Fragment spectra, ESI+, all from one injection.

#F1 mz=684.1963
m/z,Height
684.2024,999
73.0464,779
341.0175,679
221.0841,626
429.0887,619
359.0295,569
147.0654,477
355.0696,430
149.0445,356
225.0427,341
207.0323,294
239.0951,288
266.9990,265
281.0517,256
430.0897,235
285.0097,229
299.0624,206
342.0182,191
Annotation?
Fragments with one fitting formula: 149.0445 C5H9O5+. RT 19.2 min.

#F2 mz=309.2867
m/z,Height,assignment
309.2896,999,C19H37N2O+ (precursor)
85.0756,319,C4H9N2+
239.2359,41,C16H31O+ loss of C3H6N2
70.0645,40,C4H8N+
95.0851,24,C7H11+
264.2683,19,C18H34N+ loss of CH3NO
86.0785,16,
109.1007,12,
71.0848,11,
81.0693,11,
85.1004,10,
Which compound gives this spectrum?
Tentative composition C19H37N2O+. Confidence 0.80. RT 17.0 min.

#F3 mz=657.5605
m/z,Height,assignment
339.2894,999,C21H39O3+
603.5333,632,C39H71O4+ loss of 3 H2O
604.5362,280,
340.2938,216,
95.0855,166,C7H11+
265.2524,126,C18H33O+
109.1006,102,C8H13+
83.0851,101,C6H11+
81.0695,87,C6H9+
621.5473,84,
135.1160,77,C10H15+
97.1004,72,C7H13+
121.1008,69,C9H13+
111.1159,58,C8H15+
149.1334,48,
123.1165,43,C9H15+
357.2987,42,C21H41O4+
163.1486,39,
Which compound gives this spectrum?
Tentative composition C39H77O7+. RT 18.9 min.

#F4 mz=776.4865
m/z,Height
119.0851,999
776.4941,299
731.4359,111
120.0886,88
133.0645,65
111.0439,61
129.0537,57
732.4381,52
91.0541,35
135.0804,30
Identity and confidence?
Neutral losses: C2H7N to 731.4359. Fragments with one fitting formula: 119.0851 C9H11+, 111.0439 C6H7O2+. RT 19.3 min.

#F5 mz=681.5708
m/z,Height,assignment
115.0862,999,C5H11N2O+
681.5769,485,C40H77N2O6+ (precursor)
116.0701,238,C5H10NO2+
70.0648,226,C4H8N+
352.2849,172,C21H38NO3+
351.3007,83,C21H39N2O2+
133.0968,78,C5H13N2O2+
116.0882,64,
369.3111,60,C21H41N2O3+
159.0760,59,C6H11N2O3+
333.2896,58,C21H37N2O+
237.2212,42,C16H29O+
353.2883,40,
Best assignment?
[M+H]+ of C40H76N2O6; a weak lead is CCCCCCCCCCCCCC(CC(=O)NC(CCCN)C(=O)O)OC(=O)CC(O)CCCCCCCC1CC1CCCCCC or something close to it. Class: Carboxylic acids and derivatives. Confidence 0.53. RT 19.5 min.
Ranked candidates for C40H76N2O6 [M+H]+: CCCCCCCCCCCCCC(CC(=O)NC(CCCN)C(=O)O)OC(=O)C(O)CCCCCCCCC1CC1CCCCCC, p=30% | CCCCCCCCCCCCCC(CC(=O)NC(CCCN)C(=O)O)OC(=O)CC(O)CCCCCCCC1CC1CCCCCC, p=30% | none of these, p=40%

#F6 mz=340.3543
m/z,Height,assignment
340.3575,999,C22H46NO+ (precursor)
88.0755,121,C4H10NO+
102.0912,83,C5H12NO+
116.1060,35,C6H14NO+
Best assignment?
[M+H]+ of C22H45NO; a weak lead is Docosanamide, CCCCCCCCCCCCCCCCCCCCCC(N)=O or something close to it. Class: Fatty Acyls. Confidence 0.69. RT 19.0 min.
Ranked candidates for C22H45NO [M+H]+: Docosanamide, CCCCCCCCCCCCCCCCCCCCCC(N)=O, p=69% | amylamine-C17:0, CCCCCCCCCCCCCCCCC(=O)NCCCCC, p=3% | none of these, p=28%

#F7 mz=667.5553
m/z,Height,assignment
115.0862,999,C5H11N2O+
667.5612,577,C39H75N2O6+ (precursor)
116.0702,261,C5H10NO2+
70.0647,225,C4H8N+
352.2851,179,
351.3010,79,
133.0969,78,C5H13N2O2+
116.0884,64,
369.3117,55,
159.0762,54,C6H11N2O3+
333.2906,51,
237.2214,41,C16H29O+
429.0883,38,
353.2882,37,
Which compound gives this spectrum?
Ion C39H75N2O6+, likely [M+H]+ of C39H74N2O6; structure open. Class: Carboxylic acids and derivatives. Confidence 0.87. RT 19.3 min.
Ranked candidates for C39H74N2O6 [M+H]+: CCCCCCC=CCCCCCCCC(O)CC(=O)OC(CCCCCCCCCCCCC)CC(=O)NC(CCCN)C(=O)O (in silico), p=11% | none of these, p=89%

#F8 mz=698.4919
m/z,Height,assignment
119.0852,999,C9H11+
698.4979,236,C42H68NO7+ (precursor)
653.4409,110,C40H61O7+ loss of C2H7N
120.0886,88,
129.0544,59,C6H9O3+
135.0803,55,C9H11O+
111.0439,48,C6H7O2+
654.4436,44,
91.0539,30,
What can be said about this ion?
Tentative composition C42H68NO7+. A better scan would help confirm this. Confidence 0.71. RT 19.3 min.
Ranked candidates for C42H64O7 [M+NH4]+: CCCCCCCCCCCCCCCCCC(=O)OCC(O)C1OC(c2ccc(C)c(C)c2)OC2COC(c3ccc(C)c(C)c3)OC21, p=21% | none of these, p=79%

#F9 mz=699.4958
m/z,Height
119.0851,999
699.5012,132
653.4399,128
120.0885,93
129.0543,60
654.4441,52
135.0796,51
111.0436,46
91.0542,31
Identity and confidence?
Tentative composition C42H68NO7+. The selected precursor is its M+1 isotope peak. Confidence 0.71. RT 19.3 min.

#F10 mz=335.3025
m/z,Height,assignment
335.3055,999,C21H39N2O+ (precursor)
85.0755,239,C4H9N2+
111.0552,66,C5H7N2O+
153.1010,44,C8H13N2O+ loss of C13H26
139.0864,29,C7H11N2O+ loss of C14H28
70.0654,27,C4H8N+
What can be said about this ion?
Ion C21H39N2O+, likely [M+H]+ of C21H38N2O; structure open. Confidence 0.73. RT 17.3 min.

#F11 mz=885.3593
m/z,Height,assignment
119.0850,999,C9H11+
885.3656,813,C53H59O8P2+ (precursor)
91.0541,175,C7H7+
120.0883,95,
767.2904,76,C51H44O5P+ loss of C2H15O3P
495.2987,76,
689.2416,75,
377.0548,74,C14H19O8P2+
649.2151,56,
807.3203,54,C47H53O8P2+ loss of C6H6
571.1616,47,C29H33O8P2+
455.1013,46,C20H25O8P2+
495.1326,45,C23H29O8P2+
690.2439,35,
83.0487,35,
413.2659,33,
Which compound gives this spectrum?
[M+H]+ of C53H58O8P2; best candidate, uncertain: CC(C)(c1ccccc1)c1ccc(OP2(=O)OCC3(CO2)COP(=O)(Oc2ccc(C(C)(C)c4ccccc4)cc2C(C)(C)c2ccccc2)OC3)c(C(C)(C)c2ccccc2)c1. A better scan would help confirm this. Confidence 0.52. RT 17.9 min.
Ranked candidates for C53H58O8P2 [M+H]+: CC(C)(c1ccccc1)c1ccc(OP2(=O)OCC3(CO2)COP(=O)(Oc2ccc(C(C)(C)c4ccccc4)cc2C(C)(C)c2ccccc2)OC3)c(C(C)(C)c2ccccc2)c1, p=52% | none of these, p=48%

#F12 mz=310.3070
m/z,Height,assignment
310.3095,999,C20H40NO+ (precursor)
293.2817,188,
83.0845,126,C6H11+
275.2719,115,C20H35+ loss of H2O + NH3
97.1010,114,C7H13+
69.0690,80,C5H9+
95.0849,73,C7H11+
114.0907,70,C6H12NO+ loss of C14H28
100.0743,56,
109.1004,56,C8H13+
81.0689,54,C6H9+
107.0850,51,C8H11+
121.0992,49,
111.0798,49,C7H11O+ loss of C13H29N
163.1477,47,C12H19+ loss of C8H21NO
Identity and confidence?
Composition C20H40NO+; not identified further. Confidence 1.00. RT 16.3 min.

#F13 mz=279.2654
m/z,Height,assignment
279.2681,999,C19H35O+ (precursor)
149.0229,593,
261.2579,290,C19H33+ loss of H2O
95.0848,170,C7H11+ loss of C12H24O
83.0850,158,C6H11+ loss of C13H24O
109.1008,135,C8H13+ loss of C11H22O
121.1003,107,C9H13+ loss of C10H22O
93.0701,106,C7H9+ loss of C12H26O
97.1009,106,C7H13+ loss of C12H22O
81.0696,97,C6H9+ loss of C13H26O
123.1171,95,C9H15+ loss of C10H20O
135.1169,92,C10H15+ loss of C9H20O
150.0265,90,
79.0533,80,C6H7+
107.0848,79,C8H11+ loss of C11H24O
262.2617,73,
149.1317,69,C11H17+ loss of C8H18O
67.0545,65,C5H7+
What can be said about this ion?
Composition C19H35O+; not identified further. Confidence 1.00. RT 16.9 min.

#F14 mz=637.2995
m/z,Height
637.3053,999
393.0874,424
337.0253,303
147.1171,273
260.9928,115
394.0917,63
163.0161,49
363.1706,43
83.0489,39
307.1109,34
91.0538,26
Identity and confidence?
Fragments with one fitting formula: 91.0538 C7H7+, 83.0489 C5H7O+. RT 16.9 min.

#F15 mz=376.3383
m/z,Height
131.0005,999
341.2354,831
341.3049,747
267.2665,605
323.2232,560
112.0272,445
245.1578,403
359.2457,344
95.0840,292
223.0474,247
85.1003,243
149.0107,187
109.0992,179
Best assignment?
Composition C21H46NO4+; not identified further. Much of the strong signal is not assigned to this ion. RT 16.2 min.

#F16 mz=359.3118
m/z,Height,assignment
341.3038,999,C21H41O3+ loss of H2O
267.2673,862,C18H35O+ loss of C3H8O3
95.0848,646,C7H11+
85.1006,388,C6H13+
81.0693,334,C6H9+
109.1005,317,C8H13+
97.1005,250,C7H13+
342.3070,249,
71.0848,235,C5H11+
123.1160,182,C9H15+
268.2711,168,
83.0850,162,C6H11+
111.1163,127,C8H15+
137.1315,119,C10H17+
285.2775,109,C18H37O2+ loss of C3H6O2
249.2572,94,C18H33+ loss of C3H10O4
67.0536,71,C5H7+
99.1160,59,C7H15+
Which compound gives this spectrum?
Likely the lipid MG 18:0 (C21H42O4, [M+H]+). Confidence 0.78. RT 16.2 min.

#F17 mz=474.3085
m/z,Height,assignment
306.1243,999,C16H21NO3P+ loss of C12H24
250.0619,867,C12H13NO3P+
362.1871,550,C20H29NO3P+ loss of C8H16
474.3120,435,C28H45NO3P+ (precursor)
418.2491,343,C24H37NO3P+ loss of C4H8
307.1282,184,
251.0648,100,
363.1907,96,
419.2519,96,
174.0303,44,C6H9NO3P+
Annotation?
Tentative composition C28H45NO3P+. Class: Benzene and substituted derivatives. Confidence 0.72. RT 16.3 min.
Ranked candidates for C28H44NO3P [M+H]+: CC(C)(C)c1ccc(OP(N)(=O)Oc2ccc(C(C)(C)C)cc2C(C)(C)C)c(C(C)(C)C)c1 (in silico), p=18% | none of these, p=82%

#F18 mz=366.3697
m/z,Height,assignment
366.3728,999,C24H48NO+ (precursor)
349.3466,268,C24H45O+ loss of NH3
83.0850,190,C6H11+
97.1014,170,C7H13+
331.3368,95,
109.1012,93,C8H13+
95.0855,84,C7H11+
111.1156,78,C8H15+
100.0759,77,C5H10NO+
81.0696,76,C6H9+
135.1169,68,C10H15+
107.0856,67,C8H11+
149.1315,58,C11H17+
114.0914,56,C6H12NO+
198.1866,55,
350.3506,55,
69.0695,52,C5H9+
93.0697,49,C7H9+
What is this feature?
Tentatively the lipid FA 24:1 amide (C24H47NO, [M+H]+). Confidence 0.57. RT 19.1 min.

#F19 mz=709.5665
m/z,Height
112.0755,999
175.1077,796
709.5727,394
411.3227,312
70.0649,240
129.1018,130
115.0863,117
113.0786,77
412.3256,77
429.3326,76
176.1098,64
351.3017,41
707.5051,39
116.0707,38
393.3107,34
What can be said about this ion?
Fragments with one fitting formula: 129.1018 C6H13N2O+, 115.0863 C5H11N2O+, 112.0755 C6H10NO+, 70.0649 C4H8N+. RT 19.6 min.

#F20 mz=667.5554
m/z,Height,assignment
115.0864,999,C5H11N2O+
667.5621,724,C39H75N2O6+ (precursor)
116.0704,297,C5H10NO2+
70.0648,262,C4H8N+
352.2855,228,C24H36N2+•
351.3009,103,C21H39N2O2+
133.0970,95,C5H13N2O2+
369.3116,72,
333.2902,71,C21H37N2O+
116.0881,67,
159.0763,66,C6H11N2O3+
237.2215,53,C16H29O+
353.2888,49,
Which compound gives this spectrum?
Ion C39H75N2O6+, likely [M+H]+ of C39H74N2O6; structure open. Class: Carboxylic acids and derivatives. Confidence 0.87. RT 18.6 min.
Ranked candidates for C39H74N2O6 [M+H]+: CCCCCCC=CCCCCCCCC(O)CC(=O)OC(CCCCCCCCCCCCC)CC(=O)NC(CCCN)C(=O)O (in silico), p=11% | none of these, p=89%

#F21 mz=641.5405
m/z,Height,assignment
115.0864,999,C5H11N2O+
641.5458,536,C37H73N2O6+ (precursor)
116.0705,276,C5H10NO2+
70.0650,242,C4H8N+
352.2852,149,
133.0970,71,C5H13N2O2+
351.3006,65,C21H39N2O2+
116.0882,63,
159.0762,49,C6H11N2O3+
333.2913,42,
237.2209,40,
369.3109,37,
353.2884,36,
Best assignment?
Ion C37H73N2O6+, likely [M+H]+ of C37H72N2O6; structure open. Class: Carboxylic acids and derivatives. Confidence 0.83. RT 18.4 min.

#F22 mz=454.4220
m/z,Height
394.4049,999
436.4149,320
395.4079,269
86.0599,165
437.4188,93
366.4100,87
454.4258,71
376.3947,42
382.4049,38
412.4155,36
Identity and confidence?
Ion C28H56NO3+, likely [M+H]+ of C28H55NO3; structure open. RT 19.6 min.

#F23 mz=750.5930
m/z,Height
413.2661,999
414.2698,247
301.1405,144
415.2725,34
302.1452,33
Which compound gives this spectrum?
Tentative formulas, best first: C41H85NO8P+, score 0.55. The first would be C41H84NO8P as [M+H]+. If C41H85NO8P+: fragments: 413.2661 C19H42O7P+, 301.1405 C11H26O7P+. RT 17.8 min.

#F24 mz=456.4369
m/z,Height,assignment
438.4301,999,C28H56NO2+ loss of H2O
378.4095,369,C26H52N+ loss of C2H6O3
456.4407,318,C28H58NO3+ (precursor)
439.4336,293,
95.0852,205,C7H11+
396.4207,169,
81.0697,149,C6H9+
109.1009,112,C8H13+
420.4196,84,C28H54NO+ loss of 2 H2O
379.4142,84,
83.0853,70,C6H11+
366.4093,67,C25H52N+ loss of C3H6O3
70.0653,45,C4H8N+
397.4239,37,
67.0547,34,
123.1166,33,
97.1007,31,
421.4241,31,
What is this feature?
Likely the lipid Cer 28:0;O2 (C28H57NO3, [M+H]+). Confidence 0.85. RT 19.2 min.

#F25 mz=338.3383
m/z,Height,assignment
338.3415,999,C22H44NO+ (precursor)
321.3153,187,C22H41O+ loss of NH3
83.0853,135,C6H11+
97.1011,121,C7H13+
95.0855,86,C7H11+
303.3048,75,C22H39+ loss of H2O + NH3
81.0697,66,C6H9+
100.0755,62,C5H10NO+
69.0696,60,C5H9+
121.1010,57,C9H13+
114.0911,56,C6H12NO+
93.0697,56,C7H9+
97.0645,54,C6H9O+
111.0803,51,C7H11O+
109.1009,49,C8H13+
135.1166,48,C10H15+
322.3189,43,
111.1165,43,C8H15+
What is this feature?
Ion C22H44NO+, likely [M+H]+ of C22H43NO; structure open. Class: Fatty Acyls. Confidence 0.96. RT 17.7 min.

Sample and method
Organism: Burkholderia
Mass spectrometer: impact
Genotype: hmgA variant
Medium: LB
Time: 48 h
Extract: ethyl acetate
Strain: Burkholderia cenocepacia J2315 hmgA variant
Project: Burkholderia trimethoprim LB
Repository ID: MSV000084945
